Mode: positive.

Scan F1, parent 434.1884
127.0863:77[C6H11N2O+] 151.0874:23[C8H11N2O+] 159.0607:21 169.0970:99[C8H13N2O2+] 183.1116:25[C7H13N5O+•] 201.0670:100[C6H11N5OS+•] 240.1722:19 246.1289:20 257.1908:18 272.1420:19[C12H22N3O2S+] 306.1302:34[C12H24N3O2S2+] 323.1510:20 392.1806:28 434.1875:83[precursor]
Assignment: Likely formula C17H31N5O4S2 ([M+H]+, ion C17H32N5O4S2+). A better scan would help confirm this. Estimated probability 0.81. Eluted at 1.0 min.

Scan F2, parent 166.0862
79.0455:4 91.0559:11 93.0650:4 102.0476:11 103.0549:100[C8H7+] 104.0563:11 119.0798:4 120.0816:39[C8H10N+] 121.0763:6
Assignment: Tentative composition C9H12NO2+. Possibly formed in the source. Estimated probability 0.63. Eluted at 1.0 min.

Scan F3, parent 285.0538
84.0771:7 115.0560:10 118.0664:63 130.0651:42[C9H8N+] 132.0801:28[C9H10N+] 133.0819:8 142.0724:7 143.0729:10 144.0779:26 146.0596:100[C9H8NO+] 147.0636:6 159.0900:9 170.0589:16 188.0703:17[C11H10NO2+]
Assignment: [M+H]+ of C11H12N2O5S; best candidate, uncertain: 3-(1H-indol-3-yl)-2-(sulfoamino)propanoic acid, O=C(O)C(Cc1c[nH]c2ccccc12)NS(=O)(=O)O. Estimated probability 0.56. Eluted at 1.3 min.
Chance of each structure for C11H12N2O5S [M+H]+: 3-(1H-indol-3-yl)-2-(sulfoamino)propanoic acid, O=C(O)C(Cc1c[nH]c2ccccc12)NS(=O)(=O)O 56% | sulfo (2S)-2-amino-3-(1H-indol-3-yl)propanoate, NC(Cc1c[nH]c2ccccc12)C(=O)OS(=O)(=O)O 3% | none of these 41%

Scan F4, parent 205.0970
91.0551:14[C7H7+] 115.0555:61 116.0559:17 117.0575:45[C8H7N+•] 118.0654:68[C8H8N+] 119.0704:11 130.0647:57[C9H8N+] 131.0691:8 132.0806:25[C9H10N+] 142.0650:38[C10H8N+] 143.0732:100[C10H9N+•] 144.0793:27 146.0612:36 170.0612:20
Assignment: Ion formula C11H13N2O2+; adduct and structure open. A better scan would help confirm this. Estimated probability 0.90. Eluted at 2.3 min.

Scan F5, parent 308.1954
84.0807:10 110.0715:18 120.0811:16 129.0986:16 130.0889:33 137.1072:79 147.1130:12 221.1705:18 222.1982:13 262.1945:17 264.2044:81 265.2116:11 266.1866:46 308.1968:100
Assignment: Ion formula C16H26N3O3+; adduct and structure open. A better scan would help confirm this. Eluted at 2.5 min.

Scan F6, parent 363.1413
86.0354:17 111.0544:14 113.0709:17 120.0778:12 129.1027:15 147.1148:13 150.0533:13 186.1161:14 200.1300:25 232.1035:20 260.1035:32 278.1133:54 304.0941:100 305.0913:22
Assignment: Fragments with one fitting formula: 129.1027 C6H13N2O+, 113.0709 C5H9N2O+, 111.0544 C5H7N2O+. Eluted at 2.5 min.

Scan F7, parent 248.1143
95.0600:7[C5H7N2+] 96.0699:5 188.0567:5[C8H6N5O+] 189.1021:13 202.0717:100[C9H8N5O+] 203.0754:19 214.0714:60[C10H8N5O+] 215.0791:76[C10H9N5O+•] 216.0842:34 217.0936:29 218.1029:6[C10H12N5O+] 230.1044:36[C11H12N5O+] 231.1064:9 248.1151:15[precursor]
Assignment: Tentative composition C11H14N5O2+. Estimated probability 0.57. Eluted at 2.6 min.
Chance of each structure for C11H13N5O2 [M+H]+: CC(CO)c1cn2c3nc[nH]c3c(=O)n(C)c2n1 (in silico) 15% | none of these 85%

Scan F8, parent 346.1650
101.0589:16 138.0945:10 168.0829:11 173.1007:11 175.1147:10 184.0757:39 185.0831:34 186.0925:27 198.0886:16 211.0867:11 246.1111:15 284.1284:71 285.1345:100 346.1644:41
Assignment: No confident match or formula. Eluted at 2.6 min.

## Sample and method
Source: Mus musculus
Instrument: maXis
Preparation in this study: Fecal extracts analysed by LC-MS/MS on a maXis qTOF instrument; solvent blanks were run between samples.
Method: maXis qTOF, LC-MS/MS
Time: before antibiotics
Material: feces
Treatment: antibiotics (ampicillin, vancomycin, neomycin, metronidazole) and bile acid gavage
Data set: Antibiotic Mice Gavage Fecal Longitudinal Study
